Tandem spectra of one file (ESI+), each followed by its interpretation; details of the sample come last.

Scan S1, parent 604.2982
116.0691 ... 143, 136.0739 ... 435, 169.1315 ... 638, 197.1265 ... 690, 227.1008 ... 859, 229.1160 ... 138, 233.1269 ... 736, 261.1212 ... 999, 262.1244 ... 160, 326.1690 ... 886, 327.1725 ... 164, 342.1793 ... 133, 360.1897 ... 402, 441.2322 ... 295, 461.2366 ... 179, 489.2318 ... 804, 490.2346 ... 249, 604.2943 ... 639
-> [M+H]+ of C29H41N5O9; probably beta-casochemotide-1, CC(C)C(NC(=O)C1CCCN1C(=O)C(N)Cc1ccc(O)cc1)C(=O)NC(CCC(=O)O)C(=O)N1CCCC1C(=O)O or a near isomer. Confidence 0.74. RT 3.2 min.
Peak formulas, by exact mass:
  604.2943: precursor
  489.2318: C24H33N4O7+
  461.2366: C23H33N4O6+
  441.2322: C20H33N4O7+
  360.1897: C19H26N3O4+
  342.1793: C19H24N3O3+
  326.1690: C15H24N3O5+
  261.1212: C14H17N2O3+
  233.1269: C13H17N2O2+
  229.1160: C10H17N2O4+
  227.1008: C10H15N2O4+
  197.1265: C10H17N2O2+
  116.0691: C5H10NO2+
Chance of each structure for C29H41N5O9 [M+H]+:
  0.74 beta-casochemotide-1, CC(C)C(NC(=O)C1CCCN1C(=O)C(N)Cc1ccc(O)cc1)C(=O)NC(CCC(=O)O)C(=O)N1CCCC1C(=O)O
  0.26 not listed

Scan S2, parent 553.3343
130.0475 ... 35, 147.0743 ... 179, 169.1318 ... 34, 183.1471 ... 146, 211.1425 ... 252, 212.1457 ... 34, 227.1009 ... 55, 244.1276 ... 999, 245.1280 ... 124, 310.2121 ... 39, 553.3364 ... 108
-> Tentatively CC(C)CC(N)C(=O)N1CCCC1C(=O)NC(C(=O)N1CCCC1C(=O)NC(CCC(N)=O)C(=O)O)C(C)C or a related isomer (C26H44N6O7, [M+H]+). Confidence 0.54. RT 3.1 min.
Peak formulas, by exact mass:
  553.3364: precursor
  244.1276: C10H18N3O4+
  211.1425: C11H19N2O2+
Chance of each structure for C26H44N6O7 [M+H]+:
  0.54 CC(C)CC(N)C(=O)N1CCCC1C(=O)NC(C(=O)N1CCCC1C(=O)NC(CCC(N)=O)C(=O)O)C(C)C
  0.07 CCC(C)C(N)C(=O)N1CCCC1C(=O)NC(C(=O)N1CCCC1C(=O)NC(CCC(N)=O)C(=O)O)C(C)C (in silico)
  0.39 not listed

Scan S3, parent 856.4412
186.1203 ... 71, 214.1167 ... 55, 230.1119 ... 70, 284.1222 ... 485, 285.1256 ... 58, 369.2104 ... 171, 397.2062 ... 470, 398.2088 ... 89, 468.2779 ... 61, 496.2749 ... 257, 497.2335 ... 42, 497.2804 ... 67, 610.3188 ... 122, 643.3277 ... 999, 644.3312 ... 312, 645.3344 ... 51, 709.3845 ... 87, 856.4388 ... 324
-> C37H62N9O14+; most likely C37H61N9O14 as [M+H]+. No structure assigned. Class: Carboxylic acids and derivatives. Confidence 0.85. RT 3.5 min.
Chance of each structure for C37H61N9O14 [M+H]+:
  0.07 CCC(C)C(NC(=O)C(CCC(=O)O)NC(=O)CNC(=O)C1CCCN1C(=O)C(NC(=O)C(N)CC(N)=O)C(C)C)C(=O)NC(C(=O)NC(CCC(=O)O)C(=O)O)C(C)C (in silico)
  0.04 CC(C)CC(NC(=O)C(CCC(=O)O)NC(=O)CNC(=O)C1CCCN1C(=O)C(NC(=O)C(N)CC(N)=O)C(C)C)C(=O)NC(C(=O)NC(CCC(=O)O)C(=O)O)C(C)C (in silico)
  0.89 not listed

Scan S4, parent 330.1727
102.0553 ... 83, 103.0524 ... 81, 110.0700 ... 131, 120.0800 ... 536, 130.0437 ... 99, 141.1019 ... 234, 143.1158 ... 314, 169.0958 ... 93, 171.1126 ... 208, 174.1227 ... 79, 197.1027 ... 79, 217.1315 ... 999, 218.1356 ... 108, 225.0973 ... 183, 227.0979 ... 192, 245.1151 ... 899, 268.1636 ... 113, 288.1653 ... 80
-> Low-mass fragments fit 120.0800 C8H10N+, 102.0553 C4H8NO2+. Often a marker: 120.0800 (phenylalanine immonium); isomers are possible. No confident formula. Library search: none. RT 3.7 min.

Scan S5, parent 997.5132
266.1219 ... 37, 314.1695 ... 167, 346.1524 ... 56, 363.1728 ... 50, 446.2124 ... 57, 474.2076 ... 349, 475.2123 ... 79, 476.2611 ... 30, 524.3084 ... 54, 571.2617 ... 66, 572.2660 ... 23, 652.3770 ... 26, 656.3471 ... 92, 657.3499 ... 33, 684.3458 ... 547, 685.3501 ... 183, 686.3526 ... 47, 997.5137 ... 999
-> C46H69N12O13+; most likely C46H68N12O13 as [M+H]+. No structure assigned. Confidence 0.73. RT 3.3 min.
Chance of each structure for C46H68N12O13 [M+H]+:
  0.08 CC(C)CC(NC(=O)C1CCCN1C(=O)C(CCC(N)=O)NC(=O)C(Cc1cnc[nH]1)NC(=O)C1CCCN1C(=O)C1CCC(=O)N1)C(=O)N1CCCC1C(=O)N1CCCC1C(=O)NC(C(=O)O)C(C)O (in silico)
  0.03 CCC(C)C(NC(=O)C1CCCN1C(=O)C(CCC(N)=O)NC(=O)C(Cc1cnc[nH]1)NC(=O)C1CCCN1C(=O)C1CCC(=O)N1)C(=O)N1CCCC1C(=O)N1CCCC1C(=O)NC(C(=O)O)C(C)O (in silico)
  0.89 not listed

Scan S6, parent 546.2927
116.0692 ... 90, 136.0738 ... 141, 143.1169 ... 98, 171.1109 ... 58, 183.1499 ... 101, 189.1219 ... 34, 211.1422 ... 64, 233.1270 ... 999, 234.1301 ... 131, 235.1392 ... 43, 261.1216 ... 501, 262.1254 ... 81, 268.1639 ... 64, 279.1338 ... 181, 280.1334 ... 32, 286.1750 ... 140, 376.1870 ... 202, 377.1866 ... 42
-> Tentatively CC(N)C(=O)NC(C(=O)N1CCCC1C(=O)NC(Cc1ccc(O)cc1)C(=O)N1CCCC1C(=O)O)C(C)C or a related isomer (C27H39N5O7, [M+H]+). Confidence 0.63. RT 3.3 min.
Peak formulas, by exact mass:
  286.1750: C13H24N3O4+
  279.1338: C14H19N2O4+
  268.1639: C13H22N3O3+
  261.1216: C14H17N2O3+
  235.1392: C8H19N4O4+
  233.1270: C13H17N2O2+
  211.1422: C11H19N2O2+
  183.1499: C10H19N2O+
  143.1169: C7H15N2O+
  116.0692: C5H10NO2+
Chance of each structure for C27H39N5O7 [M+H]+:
  0.63 CC(N)C(=O)NC(C(=O)N1CCCC1C(=O)NC(Cc1ccc(O)cc1)C(=O)N1CCCC1C(=O)O)C(C)C
  0.37 not listed

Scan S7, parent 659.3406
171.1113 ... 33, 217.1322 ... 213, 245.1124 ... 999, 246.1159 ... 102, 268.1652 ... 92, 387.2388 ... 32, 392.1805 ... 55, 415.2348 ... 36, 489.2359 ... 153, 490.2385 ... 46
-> [M+H]+ of C32H46N6O9; probably CC(NC(=O)C(N)C(C)C)C(=O)N1CCCC1C(=O)NC(Cc1ccccc1)C(=O)N1CCCC1C(=O)NC(CCC(=O)O)C(=O)O or a near isomer. Class: Carboxylic acids and derivatives. Confidence 0.80. RT 3.7 min.
Peak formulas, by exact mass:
  268.1652: C13H22N3O3+
  217.1322: C13H17N2O+
Chance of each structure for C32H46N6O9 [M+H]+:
  0.80 CC(NC(=O)C(N)C(C)C)C(=O)N1CCCC1C(=O)NC(Cc1ccccc1)C(=O)N1CCCC1C(=O)NC(CCC(=O)O)C(=O)O
  0.20 not listed

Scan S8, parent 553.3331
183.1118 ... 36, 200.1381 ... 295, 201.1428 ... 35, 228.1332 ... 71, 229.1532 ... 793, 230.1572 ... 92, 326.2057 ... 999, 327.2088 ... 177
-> Tentatively CCC(C)C(NC(=O)C(N)CC(N)=O)C(=O)N1CCCC1C(=O)N1CCCC1C(=O)NC(CC(C)C)C(=O)O or a related isomer (C26H44N6O7, [M+H]+). Confidence 0.52. RT 3.8 min.
Peak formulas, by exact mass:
  326.2057: C16H28N3O4+
  229.1532: C11H21N2O3+
  228.1332: C10H18N3O3+
  200.1381: C9H18N3O2+
Chance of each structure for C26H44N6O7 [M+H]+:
  0.30 CCC(C)C(NC(=O)C(N)CC(N)=O)C(=O)N1CCCC1C(=O)N1CCCC1C(=O)NC(CC(C)C)C(=O)O
  0.10 CCC(C)C(NC(=O)C1CCCN1C(=O)C1CCCN1C(=O)C(NC(=O)C(N)CC(N)=O)C(C)CC)C(=O)O (in silico)
  0.60 not listed

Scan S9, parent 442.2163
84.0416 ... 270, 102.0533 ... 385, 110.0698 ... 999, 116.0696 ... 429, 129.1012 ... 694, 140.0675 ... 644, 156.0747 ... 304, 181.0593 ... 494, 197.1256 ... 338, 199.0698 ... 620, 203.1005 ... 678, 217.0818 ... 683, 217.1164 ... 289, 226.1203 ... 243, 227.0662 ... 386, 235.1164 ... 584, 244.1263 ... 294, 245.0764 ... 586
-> Low-mass fragments fit 116.0696 C5H10NO2+, 102.0533 C4H8NO2+. No confident formula. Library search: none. RT 3.3 min.

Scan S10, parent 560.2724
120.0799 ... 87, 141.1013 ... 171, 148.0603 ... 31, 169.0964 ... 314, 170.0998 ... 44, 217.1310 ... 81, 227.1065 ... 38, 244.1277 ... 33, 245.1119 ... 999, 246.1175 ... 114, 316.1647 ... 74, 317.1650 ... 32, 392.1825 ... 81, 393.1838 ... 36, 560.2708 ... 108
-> [M+H]+ of C27H37N5O8; probably CC(N)C(=O)N1CCCC1C(=O)NC(Cc1ccccc1)C(=O)N1CCCC1C(=O)NC(CCC(=O)O)C(=O)O or a near isomer. Confidence 0.77. RT 3.3 min.
Peak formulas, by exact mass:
  560.2708: precursor
  316.1647: C17H22N3O3+
  245.1119: C10H17N2O5+
  169.0964: C8H13N2O2+
  141.1013: C7H13N2O+
  120.0799: C8H10N+
Chance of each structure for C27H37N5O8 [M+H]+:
  0.77 CC(N)C(=O)N1CCCC1C(=O)NC(Cc1ccccc1)C(=O)N1CCCC1C(=O)NC(CCC(=O)O)C(=O)O
  0.23 not listed

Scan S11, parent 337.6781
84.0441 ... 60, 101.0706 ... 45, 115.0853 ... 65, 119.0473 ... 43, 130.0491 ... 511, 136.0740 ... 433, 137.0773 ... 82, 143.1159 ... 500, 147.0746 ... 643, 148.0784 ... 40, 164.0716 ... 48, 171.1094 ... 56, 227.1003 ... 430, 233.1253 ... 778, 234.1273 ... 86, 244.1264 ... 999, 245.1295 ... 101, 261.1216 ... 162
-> Low-mass fragments fit 130.0491 C5H8NO3+, 115.0853 C5H11N2O+, 84.0441 C4H6NO+. No confident formula. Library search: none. RT 3.0 min.

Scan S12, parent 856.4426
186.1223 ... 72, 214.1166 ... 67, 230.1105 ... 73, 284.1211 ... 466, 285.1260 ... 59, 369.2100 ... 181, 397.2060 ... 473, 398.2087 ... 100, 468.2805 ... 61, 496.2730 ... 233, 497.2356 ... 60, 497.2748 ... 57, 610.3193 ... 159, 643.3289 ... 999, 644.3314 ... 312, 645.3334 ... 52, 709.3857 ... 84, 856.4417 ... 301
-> C37H62N9O14+; most likely C37H61N9O14 as [M+H]+. No structure assigned. Confidence 0.85. RT 3.5 min.
Peak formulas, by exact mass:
  856.4417: precursor
  186.1223: C8H16N3O2+
Chance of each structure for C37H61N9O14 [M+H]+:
  0.07 CCC(C)C(NC(=O)C(CCC(=O)O)NC(=O)CNC(=O)C1CCCN1C(=O)C(NC(=O)C(N)CC(N)=O)C(C)C)C(=O)NC(C(=O)NC(CCC(=O)O)C(=O)O)C(C)C (in silico)
  0.04 CC(C)CC(NC(=O)C(CCC(=O)O)NC(=O)CNC(=O)C1CCCN1C(=O)C(NC(=O)C(N)CC(N)=O)C(C)C)C(=O)NC(C(=O)NC(CCC(=O)O)C(=O)O)C(C)C (in silico)
  0.89 not listed

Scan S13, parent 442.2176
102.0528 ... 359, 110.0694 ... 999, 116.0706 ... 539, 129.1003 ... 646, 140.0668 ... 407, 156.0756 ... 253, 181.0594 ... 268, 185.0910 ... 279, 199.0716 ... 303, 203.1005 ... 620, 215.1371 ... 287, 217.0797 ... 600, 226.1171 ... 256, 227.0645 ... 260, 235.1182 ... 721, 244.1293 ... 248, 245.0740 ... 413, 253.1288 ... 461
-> Low-mass fragments fit 116.0706 C5H10NO2+. Formula candidates: C20H32N3O8+, score 0.11. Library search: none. RT 3.2 min.

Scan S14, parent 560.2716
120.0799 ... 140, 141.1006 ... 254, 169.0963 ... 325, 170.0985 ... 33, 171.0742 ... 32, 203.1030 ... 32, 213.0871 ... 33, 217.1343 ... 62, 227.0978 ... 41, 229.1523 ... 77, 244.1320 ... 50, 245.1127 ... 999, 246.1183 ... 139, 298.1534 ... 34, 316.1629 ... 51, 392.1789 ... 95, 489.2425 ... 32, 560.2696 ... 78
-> [M+H]+ of C27H37N5O8; probably CC(N)C(=O)N1CCCC1C(=O)NC(Cc1ccccc1)C(=O)N1CCCC1C(=O)NC(CCC(=O)O)C(=O)O or a near isomer. Confidence 0.75. RT 3.4 min.
Peak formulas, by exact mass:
  560.2696: precursor
  316.1629: C17H22N3O3+
  245.1127: C10H17N2O5+
  244.1320: C15H18NO2+
  229.1523: C11H21N2O3+
  227.0978: C5H15N4O6+
  217.1343: C13H17N2O+
  169.0963: C8H13N2O2+
  141.1006: C7H13N2O+
  120.0799: C8H10N+
Chance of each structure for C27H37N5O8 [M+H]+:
  0.75 CC(N)C(=O)N1CCCC1C(=O)NC(Cc1ccccc1)C(=O)N1CCCC1C(=O)NC(CCC(=O)O)C(=O)O
  0.25 not listed

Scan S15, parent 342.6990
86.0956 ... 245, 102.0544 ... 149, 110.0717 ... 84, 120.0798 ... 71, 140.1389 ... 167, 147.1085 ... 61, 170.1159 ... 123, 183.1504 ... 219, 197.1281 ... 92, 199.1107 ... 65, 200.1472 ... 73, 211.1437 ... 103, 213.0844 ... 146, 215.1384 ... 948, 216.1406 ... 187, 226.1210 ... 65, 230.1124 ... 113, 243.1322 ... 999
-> Low-mass fragments fit 102.0544 C4H8NO2+, 86.0956 C5H12N+. Often a marker: 86.0956 (leucine or isoleucine immonium); isomers are possible. No confident formula. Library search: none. RT 3.7 min.

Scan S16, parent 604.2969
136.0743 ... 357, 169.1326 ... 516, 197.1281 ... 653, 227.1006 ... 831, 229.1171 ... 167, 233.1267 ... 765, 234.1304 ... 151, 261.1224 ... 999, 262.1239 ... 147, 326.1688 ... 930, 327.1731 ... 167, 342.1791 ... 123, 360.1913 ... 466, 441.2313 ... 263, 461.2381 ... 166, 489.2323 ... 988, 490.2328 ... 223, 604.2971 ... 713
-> [M+H]+ of C29H41N5O9; probably beta-casochemotide-1, CC(C)C(NC(=O)C1CCCN1C(=O)C(N)Cc1ccc(O)cc1)C(=O)NC(CCC(=O)O)C(=O)N1CCCC1C(=O)O or a near isomer. Confidence 0.74. RT 3.2 min.
Peak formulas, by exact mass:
  604.2971: precursor
  489.2323: C24H33N4O7+
  441.2313: C20H33N4O7+
  342.1791: C19H24N3O3+
  326.1688: C15H24N3O5+
  261.1224: C14H17N2O3+
  233.1267: C13H17N2O2+
  229.1171: C10H17N2O4+
  227.1006: C10H15N2O4+
  197.1281: C10H17N2O2+
  169.1326: C9H17N2O+
  136.0743: C8H10NO+
Chance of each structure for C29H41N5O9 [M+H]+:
  0.74 beta-casochemotide-1, CC(C)C(NC(=O)C1CCCN1C(=O)C(N)Cc1ccc(O)cc1)C(=O)NC(CCC(=O)O)C(=O)N1CCCC1C(=O)O
  0.26 not listed

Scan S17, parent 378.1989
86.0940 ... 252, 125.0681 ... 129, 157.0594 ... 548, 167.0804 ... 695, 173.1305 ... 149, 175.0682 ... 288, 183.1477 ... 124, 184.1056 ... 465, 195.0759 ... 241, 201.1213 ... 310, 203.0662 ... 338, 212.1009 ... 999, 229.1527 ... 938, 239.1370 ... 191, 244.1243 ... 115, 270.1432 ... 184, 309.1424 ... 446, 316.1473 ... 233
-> Likely magnesium adduct ion: MgC18H30N2O5+. Confidence 0.60. RT 3.8 min.

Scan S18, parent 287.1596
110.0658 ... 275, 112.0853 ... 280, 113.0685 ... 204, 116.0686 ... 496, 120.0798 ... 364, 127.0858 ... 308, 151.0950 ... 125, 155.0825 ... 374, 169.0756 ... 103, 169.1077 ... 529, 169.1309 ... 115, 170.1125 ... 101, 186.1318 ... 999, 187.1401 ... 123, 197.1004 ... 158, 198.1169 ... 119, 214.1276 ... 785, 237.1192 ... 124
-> Low-mass fragments fit 116.0686 C5H10NO2+. No confident formula. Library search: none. RT 3.1 min.

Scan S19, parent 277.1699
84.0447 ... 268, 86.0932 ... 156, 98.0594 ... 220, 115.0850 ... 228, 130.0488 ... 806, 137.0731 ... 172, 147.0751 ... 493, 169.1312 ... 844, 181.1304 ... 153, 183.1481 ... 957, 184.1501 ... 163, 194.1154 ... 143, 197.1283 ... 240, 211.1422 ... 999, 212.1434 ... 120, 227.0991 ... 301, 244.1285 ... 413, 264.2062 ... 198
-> Low-mass fragments fit 115.0850 C5H11N2O+, 84.0447 C4H6NO+. Often a marker: 84.0447 (glutamate or glutamine fragment); isomers are possible. No confident formula. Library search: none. RT 3.1 min.

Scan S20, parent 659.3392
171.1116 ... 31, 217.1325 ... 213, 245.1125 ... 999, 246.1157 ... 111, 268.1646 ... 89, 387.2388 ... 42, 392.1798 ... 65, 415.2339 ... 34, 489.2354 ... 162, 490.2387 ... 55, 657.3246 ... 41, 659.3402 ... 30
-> [M+H]+ of C32H46N6O9; probably CC(NC(=O)C(N)C(C)C)C(=O)N1CCCC1C(=O)NC(Cc1ccccc1)C(=O)N1CCCC1C(=O)NC(CCC(=O)O)C(=O)O or a near isomer. Confidence 0.80. RT 3.6 min.
Peak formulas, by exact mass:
  659.3402: precursor
  392.1798: C19H26N3O6+
  268.1646: C13H22N3O3+
  217.1325: C13H17N2O+
Chance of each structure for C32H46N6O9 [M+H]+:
  0.80 CC(NC(=O)C(N)C(C)C)C(=O)N1CCCC1C(=O)NC(Cc1ccccc1)C(=O)N1CCCC1C(=O)NC(CCC(=O)O)C(=O)O
  0.20 not listed

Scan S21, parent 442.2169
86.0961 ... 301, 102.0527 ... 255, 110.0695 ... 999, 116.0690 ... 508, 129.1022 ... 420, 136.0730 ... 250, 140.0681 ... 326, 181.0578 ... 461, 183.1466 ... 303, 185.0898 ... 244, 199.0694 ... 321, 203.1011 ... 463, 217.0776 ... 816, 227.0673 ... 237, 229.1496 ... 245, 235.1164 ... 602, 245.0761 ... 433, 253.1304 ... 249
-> Low-mass fragments fit 116.0690 C5H10NO2+, 86.0961 C5H12N+. Often a marker: 86.0961 (leucine or isoleucine immonium); isomers are possible. No confident formula. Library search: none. RT 3.1 min.

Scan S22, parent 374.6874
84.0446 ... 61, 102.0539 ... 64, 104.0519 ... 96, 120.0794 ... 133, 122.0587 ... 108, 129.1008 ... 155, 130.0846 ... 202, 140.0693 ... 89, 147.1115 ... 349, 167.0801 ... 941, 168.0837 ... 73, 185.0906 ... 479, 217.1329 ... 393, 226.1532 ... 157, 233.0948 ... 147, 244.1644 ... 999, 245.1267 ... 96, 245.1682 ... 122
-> Low-mass fragments fit 147.1115 C6H15N2O2+, 102.0539 C4H8NO2+, 84.0446 C4H6NO+. No confident formula. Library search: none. RT 3.4 min.

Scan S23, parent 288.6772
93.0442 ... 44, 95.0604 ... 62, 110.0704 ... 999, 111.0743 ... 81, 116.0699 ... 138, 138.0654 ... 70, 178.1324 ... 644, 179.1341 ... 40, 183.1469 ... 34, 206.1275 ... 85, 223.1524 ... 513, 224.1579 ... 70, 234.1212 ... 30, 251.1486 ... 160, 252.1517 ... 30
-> No confident formula. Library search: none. RT 3.6 min.

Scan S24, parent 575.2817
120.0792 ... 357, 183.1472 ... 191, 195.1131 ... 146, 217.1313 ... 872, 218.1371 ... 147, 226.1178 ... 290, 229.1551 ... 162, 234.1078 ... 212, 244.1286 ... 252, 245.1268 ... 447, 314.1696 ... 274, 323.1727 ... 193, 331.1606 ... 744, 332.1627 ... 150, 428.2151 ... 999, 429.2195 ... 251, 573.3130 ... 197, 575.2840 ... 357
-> Tentatively NC(=O)CCC(NC(=O)C1CCCN1C(=O)C1CCCN1C(=O)C(N)Cc1ccccc1)C(=O)NC(CO)C(=O)O or a related isomer (C27H38N6O8, [M+H]+). Class: Polypeptides. Confidence 0.52. RT 3.3 min.
Peak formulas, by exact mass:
  575.2840: precursor
  331.1606: C13H23N4O6+
  323.1727: C20H23N2O2+
  314.1696: C14H24N3O5+
  245.1268: C14H17N2O2+
  244.1286: C10H18N3O4+
  234.1078: C8H16N3O5+
  229.1551: C11H21N2O3+
  226.1178: C10H16N3O3+
  217.1313: C13H17N2O+
  195.1131: C10H15N2O2+
  120.0792: C8H10N+
Chance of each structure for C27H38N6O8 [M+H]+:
  0.43 NC(=O)CCC(NC(=O)C1CCCN1C(=O)C1CCCN1C(=O)C(N)Cc1ccccc1)C(=O)NC(CO)C(=O)O
  0.57 not listed

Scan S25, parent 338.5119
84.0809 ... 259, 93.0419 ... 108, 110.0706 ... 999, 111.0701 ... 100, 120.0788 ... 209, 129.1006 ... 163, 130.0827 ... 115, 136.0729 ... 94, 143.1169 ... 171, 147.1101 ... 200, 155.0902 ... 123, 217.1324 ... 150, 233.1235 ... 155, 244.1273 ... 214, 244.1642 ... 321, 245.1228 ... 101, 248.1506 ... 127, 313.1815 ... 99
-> Low-mass fragments fit 84.0809 C5H10N+. Often a marker: 84.0809 (lysine or pipecolate immonium); isomers are possible. No confident formula. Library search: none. RT 3.2 min.

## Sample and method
Organism or sample type: Staphylococcus aureus
MS platform: impact
Sample metadata: method: positive polarity, MS2; strain: D712; medium: RPMI + 10% LB; time: 1.50 h
Project: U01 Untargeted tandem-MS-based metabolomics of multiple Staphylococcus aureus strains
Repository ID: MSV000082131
